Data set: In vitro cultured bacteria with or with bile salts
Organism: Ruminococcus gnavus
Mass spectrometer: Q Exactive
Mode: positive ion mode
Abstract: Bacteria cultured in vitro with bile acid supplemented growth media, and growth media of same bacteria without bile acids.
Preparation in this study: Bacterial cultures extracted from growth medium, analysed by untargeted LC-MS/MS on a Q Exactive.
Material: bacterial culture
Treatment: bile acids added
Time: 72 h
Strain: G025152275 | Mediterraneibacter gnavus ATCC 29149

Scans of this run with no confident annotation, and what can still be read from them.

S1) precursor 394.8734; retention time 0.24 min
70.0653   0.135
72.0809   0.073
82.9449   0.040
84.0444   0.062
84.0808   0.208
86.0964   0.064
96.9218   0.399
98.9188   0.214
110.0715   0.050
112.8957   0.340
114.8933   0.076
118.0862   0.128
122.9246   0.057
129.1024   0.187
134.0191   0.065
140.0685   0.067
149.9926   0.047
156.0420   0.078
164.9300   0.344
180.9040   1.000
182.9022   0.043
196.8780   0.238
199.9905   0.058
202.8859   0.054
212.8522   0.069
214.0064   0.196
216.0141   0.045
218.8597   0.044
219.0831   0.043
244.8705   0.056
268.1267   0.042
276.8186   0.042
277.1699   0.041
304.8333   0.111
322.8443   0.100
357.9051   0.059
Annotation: Small ions: 129.1024 C6H13N2O+, 118.0862 C5H12NO2+, 110.0715 C5H8N3+, 86.0964 C5H12N+, 84.0808 C5H10N+, 84.0444 C4H6NO+, 72.0809 C4H10N+, 70.0653 C4H8N+. Possible markers: 84.0808 (lysine or pipecolate immonium). No formula scored well. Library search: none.

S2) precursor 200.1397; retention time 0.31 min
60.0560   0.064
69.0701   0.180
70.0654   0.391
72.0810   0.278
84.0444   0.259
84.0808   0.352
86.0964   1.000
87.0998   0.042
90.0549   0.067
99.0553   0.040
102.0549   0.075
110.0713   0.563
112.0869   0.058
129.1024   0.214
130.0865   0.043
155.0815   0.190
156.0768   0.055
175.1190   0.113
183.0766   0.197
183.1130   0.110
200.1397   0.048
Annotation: Ion formula probably C9H18N3O2+. This scan alone may not settle the call. (p = 0.88).
Annotated peaks: 69.0701 C5H9+ | 70.0654 C4H8N+ | 72.0810 C4H10N+ | 84.0444 C4H6NO+ | 84.0808 C5H10N+ | 86.0964 C5H12N+ | 90.0549 C3H8NO2+ | 99.0553 C4H7N2O+ | 102.0549 C4H8NO2+ (loss of C5H10N2) | 110.0713 C5H8N3+ (loss of C4H10O2) | 112.0869 C5H10N3+ (loss of C4H8O2) | 129.1024 C6H13N2O+ (loss of C3H5NO) | 130.0865 C6H12NO2+ (loss of C3H6N2) | 155.0815 C7H11N2O2+ (loss of C2H7N) | 156.0768 C6H10N3O2+ (loss of C3H8) | 183.1130 C9H15N2O2+ (loss of NH3) | 200.1397 C9H18N3O2+ (precursor)

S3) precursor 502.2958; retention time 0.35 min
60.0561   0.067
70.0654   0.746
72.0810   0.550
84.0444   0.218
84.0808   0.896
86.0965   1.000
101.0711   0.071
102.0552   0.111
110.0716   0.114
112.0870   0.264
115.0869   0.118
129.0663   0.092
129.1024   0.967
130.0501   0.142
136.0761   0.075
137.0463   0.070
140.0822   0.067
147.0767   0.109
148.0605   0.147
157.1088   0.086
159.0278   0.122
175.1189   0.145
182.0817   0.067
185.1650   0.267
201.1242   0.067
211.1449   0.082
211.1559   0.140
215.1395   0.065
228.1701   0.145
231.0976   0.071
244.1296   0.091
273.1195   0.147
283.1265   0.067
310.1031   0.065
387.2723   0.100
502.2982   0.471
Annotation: Small ions: 157.1088 C6H13N4O+, 147.0767 C5H11N2O3+, 140.0822 C6H10N3O+, 136.0761 C8H10NO+, 130.0501 C5H8NO3+, 129.1024 C6H13N2O+, 129.0663 C5H9N2O2+, 115.0869 C5H11N2O+, 112.0870 C5H10N3+, 110.0716 C5H8N3+, 102.0552 C4H8NO2+, 101.0711 C4H9N2O+, 86.0965 C5H12N+, 84.0808 C5H10N+, 84.0444 C4H6NO+, 72.0810 C4H10N+, 70.0654 C4H8N+. Possible markers: 86.0965 (leucine or isoleucine immonium), 84.0808 (lysine or pipecolate immonium), 84.0444 (glutamate or glutamine fragment). No formula scored well. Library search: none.

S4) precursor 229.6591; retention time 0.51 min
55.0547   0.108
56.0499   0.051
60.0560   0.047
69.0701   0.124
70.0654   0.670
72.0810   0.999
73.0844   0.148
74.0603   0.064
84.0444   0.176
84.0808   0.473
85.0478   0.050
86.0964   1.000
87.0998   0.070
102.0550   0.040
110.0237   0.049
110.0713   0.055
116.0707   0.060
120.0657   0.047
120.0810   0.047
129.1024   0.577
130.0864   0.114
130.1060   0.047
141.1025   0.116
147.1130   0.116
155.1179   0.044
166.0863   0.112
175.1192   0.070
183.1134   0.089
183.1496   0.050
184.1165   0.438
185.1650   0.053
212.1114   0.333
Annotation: No formula scored well. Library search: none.

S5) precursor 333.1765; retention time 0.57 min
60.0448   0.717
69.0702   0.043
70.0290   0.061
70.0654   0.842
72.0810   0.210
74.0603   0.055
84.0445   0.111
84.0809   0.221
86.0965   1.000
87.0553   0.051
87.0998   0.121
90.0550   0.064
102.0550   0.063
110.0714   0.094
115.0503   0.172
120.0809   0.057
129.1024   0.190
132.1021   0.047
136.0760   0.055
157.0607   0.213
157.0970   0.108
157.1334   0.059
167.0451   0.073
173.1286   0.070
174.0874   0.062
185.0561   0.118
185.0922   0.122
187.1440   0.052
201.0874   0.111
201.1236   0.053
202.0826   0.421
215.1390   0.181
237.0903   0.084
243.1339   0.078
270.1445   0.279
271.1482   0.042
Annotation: [M+H]+ of C13H24N4O6; a weak lead is Leu-Asn-Ser, CC(C)CC(N)C(=O)NC(CC(N)=O)C(=O)NC(CO)C(=O)O or something close to it. (p = 0.51).
Annotated peaks: 60.0448 C2H6NO+ | 69.0702 C5H9+ | 70.0290 C3H4NO+ | 70.0654 C4H8N+ | 72.0810 C4H10N+ | 74.0603 C3H8NO+ | 84.0445 C4H6NO+ | 84.0809 C5H10N+ | 86.0965 C5H12N+ | 87.0553 C3H7N2O+ | 90.0550 C3H8NO2+ | 102.0550 C4H8NO2+ | 110.0714 C5H8N3+ | 115.0503 C4H7N2O2+ | 120.0809 C8H10N+ | 129.1024 C6H13N2O+ | 132.1021 C6H14NO2+ | 136.0760 C8H10NO+ | 157.0607 C6H9N2O3+ | 157.0970 C7H13N2O2+ | 157.1334 C8H17N2O+ | 167.0451 C7H7N2O3+ | 173.1286 C8H17N2O2+ | 174.0874 C6H12N3O3+ | 185.0561 C7H9N2O4+ | 185.0922 C8H13N2O3+ | 187.1440 C9H19N2O2+ | 201.0874 C8H13N2O4+ | 201.1236 C9H17N2O3+ | 202.0826 C7H12N3O4+ | 215.1390 C10H19N2O3+ | 243.1339 C11H19N2O4+ (loss of C2H6N2O2) | 270.1445 C12H20N3O4+ (loss of CH5NO2)

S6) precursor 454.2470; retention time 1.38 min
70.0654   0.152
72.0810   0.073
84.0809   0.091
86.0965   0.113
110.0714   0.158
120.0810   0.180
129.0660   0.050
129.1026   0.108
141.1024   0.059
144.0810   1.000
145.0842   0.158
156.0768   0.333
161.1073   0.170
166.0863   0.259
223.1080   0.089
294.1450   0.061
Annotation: Small ions: 161.1073 C10H13N2+, 156.0768 C6H10N3O2+, 144.0810 C10H10N+, 141.1024 C7H13N2O+, 129.1026 C6H13N2O+, 120.0810 C8H10N+, 110.0714 C5H8N3+, 86.0965 C5H12N+, 84.0809 C5H10N+, 72.0810 C4H10N+, 70.0654 C4H8N+. Possible markers: 120.0810 (phenylalanine immonium), 110.0714 (histidine immonium), 70.0654 (proline immonium). No formula scored well. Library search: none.

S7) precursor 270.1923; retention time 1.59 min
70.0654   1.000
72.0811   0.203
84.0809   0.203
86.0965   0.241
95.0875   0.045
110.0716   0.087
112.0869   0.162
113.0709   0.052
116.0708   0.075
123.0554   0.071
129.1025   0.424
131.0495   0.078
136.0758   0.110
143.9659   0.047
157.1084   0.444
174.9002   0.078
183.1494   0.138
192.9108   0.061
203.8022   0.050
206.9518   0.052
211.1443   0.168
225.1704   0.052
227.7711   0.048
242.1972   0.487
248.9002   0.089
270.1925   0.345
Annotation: [M+H-H2O]+ of C12H25N5O3; a weak lead is CCC(C)C(NC(=O)C(N)CCCN=C(N)N)C(=O)O or something close to it. Class: Carboxylic acids and derivatives. (p = 0.51).
Annotated peaks: 70.0654 C4H8N+ | 72.0811 C4H10N+ | 84.0809 C5H10N+ | 86.0965 C5H12N+ | 110.0716 C5H8N3+ | 112.0869 C5H10N3+ | 113.0709 C5H9N2O+ | 116.0708 C5H10NO2+ | 123.0554 C6H7N2O+ | 129.1025 C6H13N2O+ | 131.0495 C9H7O+ | 136.0758 C8H10NO+ | 157.1084 C6H13N4O+ | 183.1494 C10H19N2O+ (loss of C2H5N3O) | 211.1443 C11H19N2O2+ (loss of CH5N3) | 225.1704 C11H21N4O+ (loss of CH3NO) | 242.1972 C11H24N5O+ (loss of CO) | 270.1925 C12H24N5O2+ (precursor)

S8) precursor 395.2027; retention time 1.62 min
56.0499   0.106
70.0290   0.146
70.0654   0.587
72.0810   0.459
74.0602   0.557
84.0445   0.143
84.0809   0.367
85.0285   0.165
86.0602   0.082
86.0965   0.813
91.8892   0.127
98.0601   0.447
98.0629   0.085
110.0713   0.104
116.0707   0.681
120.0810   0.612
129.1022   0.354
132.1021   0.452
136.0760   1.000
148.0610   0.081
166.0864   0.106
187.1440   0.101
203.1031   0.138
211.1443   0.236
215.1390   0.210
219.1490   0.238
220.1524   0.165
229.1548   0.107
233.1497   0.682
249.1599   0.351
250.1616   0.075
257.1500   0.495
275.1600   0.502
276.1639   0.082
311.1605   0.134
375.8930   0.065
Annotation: Ion formula probably C16H31N2O9+. (p = 0.54).
Annotated peaks: 56.0499 C3H6N+ | 70.0290 C3H4NO+ | 70.0654 C4H8N+ | 72.0810 C4H10N+ | 74.0602 C3H8NO+ | 84.0445 C4H6NO+ | 84.0809 C5H10N+ | 85.0285 C4H5O2+ | 86.0602 C4H8NO+ | 86.0965 C5H12N+ | 98.0601 C5H8NO+ | 116.0707 C5H10NO2+ | 120.0810 C8H10N+ | 129.1022 C6H13N2O+ | 132.1021 C6H14NO2+ | 136.0760 C8H10NO+ | 148.0610 C5H10NO4+ | 166.0864 C9H12NO2+ | 187.1440 C9H19N2O2+ | 203.1031 C8H15N2O4+ | 211.1443 C11H19N2O2+ | 215.1390 C10H19N2O3+ | 219.1490 C13H19N2O+ | 229.1548 C11H21N2O3+ | 233.1497 C10H21N2O4+ | 249.1599 C14H21N2O2+ | 257.1500 C12H21N2O4+ | 275.1600 C12H23N2O5+ | 311.1605 C15H23N2O5+ (loss of CH8O4)

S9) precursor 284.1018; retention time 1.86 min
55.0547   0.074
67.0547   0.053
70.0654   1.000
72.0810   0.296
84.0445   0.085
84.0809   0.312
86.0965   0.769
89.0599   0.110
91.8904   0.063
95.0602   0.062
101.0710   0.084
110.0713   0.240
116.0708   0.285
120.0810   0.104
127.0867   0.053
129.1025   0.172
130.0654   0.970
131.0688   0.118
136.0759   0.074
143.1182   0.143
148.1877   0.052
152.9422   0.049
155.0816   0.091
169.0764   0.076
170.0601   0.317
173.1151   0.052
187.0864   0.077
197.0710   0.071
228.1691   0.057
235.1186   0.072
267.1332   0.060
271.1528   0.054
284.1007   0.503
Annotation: Ion formula probably C13H15N3NaO3+. Another ion of the same compound would help confirm this. (p = 0.61).
Annotated peaks: 55.0547 C4H7+ | 67.0547 C5H7+ | 70.0654 C4H8N+ | 72.0810 C4H10N+ | 84.0445 C4H6NO+ | 84.0809 C5H10N+ | 86.0965 C5H12N+ | 95.0602 C5H7N2+ | 101.0710 C4H9N2O+ | 110.0713 C5H8N3+ | 116.0708 C5H10NO2+ | 120.0810 C8H10N+ | 127.0867 C6H11N2O+ | 130.0654 C9H8N+ | 136.0759 C8H10NO+ | 155.0816 C7H11N2O2+ | 169.0764 C11H9N2+ | 170.0601 C11H8NO+ | 187.0864 C11H11N2O+ (loss of C2H4NNaO2) | 197.0710 C12H9N2O+ (loss of CH6NNaO2) | 284.1007 C13H15N3NaO3+ (precursor)

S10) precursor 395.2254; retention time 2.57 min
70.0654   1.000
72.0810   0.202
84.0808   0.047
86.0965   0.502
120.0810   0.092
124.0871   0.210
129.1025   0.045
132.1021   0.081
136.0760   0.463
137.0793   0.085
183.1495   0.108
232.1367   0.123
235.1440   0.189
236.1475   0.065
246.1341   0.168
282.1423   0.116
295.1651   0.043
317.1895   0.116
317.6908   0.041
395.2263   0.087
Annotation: Ion formula probably C17H32N4NaO5+. (p = 0.52).
Annotated peaks: 70.0654 C4H8N+ | 72.0810 C4H10N+ | 84.0808 C5H10N+ | 86.0965 C5H12N+ | 120.0810 C8H10N+ | 124.0871 C6H10N3+ | 129.1025 C6H13N2O+ | 132.1021 C6H14NO2+ | 136.0760 C8H10NO+ | 183.1495 C10H19N2O+ | 235.1440 C13H19N2O2+ | 246.1341 C11H20NO5+ | 282.1423 C11H21N3NaO4+ | 295.1651 C15H23N2O4+ | 395.2263 C17H32N4NaO5+ (precursor)

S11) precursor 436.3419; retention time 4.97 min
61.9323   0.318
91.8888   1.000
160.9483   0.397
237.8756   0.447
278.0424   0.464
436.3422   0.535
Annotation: Ion formula probably C26H46NO4+. Much of the strong signal is not assigned to this ion.

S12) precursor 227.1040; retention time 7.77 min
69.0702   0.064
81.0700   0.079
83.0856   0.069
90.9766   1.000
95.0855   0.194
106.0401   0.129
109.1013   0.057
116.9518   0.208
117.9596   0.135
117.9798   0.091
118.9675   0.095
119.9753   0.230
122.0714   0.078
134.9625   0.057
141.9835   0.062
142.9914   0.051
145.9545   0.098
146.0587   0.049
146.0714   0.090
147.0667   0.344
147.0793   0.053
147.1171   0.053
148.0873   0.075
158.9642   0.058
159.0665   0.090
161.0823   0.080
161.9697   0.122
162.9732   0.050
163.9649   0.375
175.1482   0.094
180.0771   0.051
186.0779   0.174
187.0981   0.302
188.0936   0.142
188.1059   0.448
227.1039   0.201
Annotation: Small ions: 159.0665 C8H7N4+, 148.0873 C8H10N3+, 147.1171 C11H15+, 147.0667 C7H7N4+, 146.0714 C8H8N3+, 122.0714 C6H8N3+, 109.1013 C8H13+, 106.0401 C5H4N3+, 95.0855 C7H11+, 83.0856 C6H11+, 81.0700 C6H9+, 69.0702 C5H9+. No formula scored well. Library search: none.

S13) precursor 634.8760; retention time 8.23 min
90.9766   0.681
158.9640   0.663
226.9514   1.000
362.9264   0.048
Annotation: Likely inorganic or metal-containing ion. (p = 0.80)
